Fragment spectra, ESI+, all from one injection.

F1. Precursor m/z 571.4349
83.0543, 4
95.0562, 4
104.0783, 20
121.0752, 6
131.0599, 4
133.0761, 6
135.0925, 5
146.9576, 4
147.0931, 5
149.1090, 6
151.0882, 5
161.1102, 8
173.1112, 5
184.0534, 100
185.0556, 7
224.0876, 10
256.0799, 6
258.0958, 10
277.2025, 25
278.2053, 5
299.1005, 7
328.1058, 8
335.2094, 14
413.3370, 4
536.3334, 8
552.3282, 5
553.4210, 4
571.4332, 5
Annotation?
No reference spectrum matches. Formula: undetermined. Low-mass fragments fit 133.0761 C8H9N2+, 121.0752 C7H9N2+. RT = 250 s

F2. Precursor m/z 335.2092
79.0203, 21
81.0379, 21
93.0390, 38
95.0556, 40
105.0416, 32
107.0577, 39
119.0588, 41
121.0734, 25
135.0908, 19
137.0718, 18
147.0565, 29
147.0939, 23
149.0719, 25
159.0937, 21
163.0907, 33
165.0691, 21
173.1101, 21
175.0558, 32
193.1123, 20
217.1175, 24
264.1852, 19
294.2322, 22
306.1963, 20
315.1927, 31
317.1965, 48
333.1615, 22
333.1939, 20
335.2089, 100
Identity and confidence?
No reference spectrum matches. Formula: undetermined. Low-mass fragments fit 135.0908 C8H11N2+. RT = 250 s

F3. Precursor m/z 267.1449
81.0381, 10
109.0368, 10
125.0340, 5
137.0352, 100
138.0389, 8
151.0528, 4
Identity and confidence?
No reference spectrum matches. Candidate ion formulas, none certain: C12H19N4O3+ (41% of fragment height). RT = 257 s

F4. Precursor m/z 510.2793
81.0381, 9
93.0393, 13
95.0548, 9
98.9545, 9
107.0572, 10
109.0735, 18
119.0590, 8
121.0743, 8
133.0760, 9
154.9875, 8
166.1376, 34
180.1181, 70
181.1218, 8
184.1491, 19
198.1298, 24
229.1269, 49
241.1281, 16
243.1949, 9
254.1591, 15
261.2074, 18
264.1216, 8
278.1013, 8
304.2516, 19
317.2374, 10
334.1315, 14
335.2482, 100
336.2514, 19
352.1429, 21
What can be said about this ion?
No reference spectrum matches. Formula: undetermined. Low-mass fragments fit 133.0760 C8H9N2+. RT = 256 s

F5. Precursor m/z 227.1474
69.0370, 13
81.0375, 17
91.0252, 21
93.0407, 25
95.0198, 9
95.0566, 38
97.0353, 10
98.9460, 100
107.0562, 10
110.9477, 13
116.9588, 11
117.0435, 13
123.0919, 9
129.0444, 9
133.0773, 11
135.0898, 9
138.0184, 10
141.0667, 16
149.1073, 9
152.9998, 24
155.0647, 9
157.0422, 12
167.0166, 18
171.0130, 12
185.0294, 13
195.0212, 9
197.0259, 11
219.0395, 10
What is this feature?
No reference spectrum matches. Formula: undetermined. RT = 253 s

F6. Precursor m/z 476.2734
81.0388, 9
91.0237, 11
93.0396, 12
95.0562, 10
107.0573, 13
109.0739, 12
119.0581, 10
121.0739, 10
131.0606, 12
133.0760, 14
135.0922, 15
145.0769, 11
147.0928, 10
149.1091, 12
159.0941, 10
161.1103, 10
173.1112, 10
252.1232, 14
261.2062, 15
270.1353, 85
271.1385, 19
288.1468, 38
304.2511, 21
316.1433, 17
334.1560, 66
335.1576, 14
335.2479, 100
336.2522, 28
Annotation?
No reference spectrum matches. Formula: undetermined. Low-mass fragments fit 135.0922 C8H11N2+, 133.0760 C8H9N2+, 131.0606 C8H7N2+. RT = 253 s

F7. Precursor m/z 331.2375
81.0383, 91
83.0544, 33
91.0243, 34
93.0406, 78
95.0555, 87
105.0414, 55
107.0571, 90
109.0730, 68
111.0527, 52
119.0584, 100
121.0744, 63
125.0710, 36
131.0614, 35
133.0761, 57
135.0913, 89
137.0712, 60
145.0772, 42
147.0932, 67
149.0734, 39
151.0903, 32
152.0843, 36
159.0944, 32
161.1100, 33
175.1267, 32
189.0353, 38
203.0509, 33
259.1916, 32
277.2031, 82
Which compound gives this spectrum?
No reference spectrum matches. Formula: undetermined. Low-mass fragments fit 137.0712 C7H9N2O+, 135.0913 C8H11N2+, 133.0761 C8H9N2+, 125.0710 C6H9N2O+. RT = 254 s

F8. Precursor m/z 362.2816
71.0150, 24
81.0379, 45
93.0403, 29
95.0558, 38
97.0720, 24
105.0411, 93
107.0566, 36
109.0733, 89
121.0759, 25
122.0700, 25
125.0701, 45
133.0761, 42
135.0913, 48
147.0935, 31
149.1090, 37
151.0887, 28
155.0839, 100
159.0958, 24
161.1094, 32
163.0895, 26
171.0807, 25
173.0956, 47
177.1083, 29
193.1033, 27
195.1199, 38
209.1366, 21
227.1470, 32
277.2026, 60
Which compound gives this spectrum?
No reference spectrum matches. Formula: undetermined. Low-mass fragments fit 135.0913 C8H11N2+, 133.0761 C8H9N2+, 121.0759 C7H9N2+. RT = 253 s

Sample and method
Organism or sample type: Agaricus thiersii
Acquired on: impact HD
Setting: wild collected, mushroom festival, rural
Extract: methanol
Material: mushroom fruiting body tissue
Data set: Mount Pisgah Mushrooms 2019 Samples
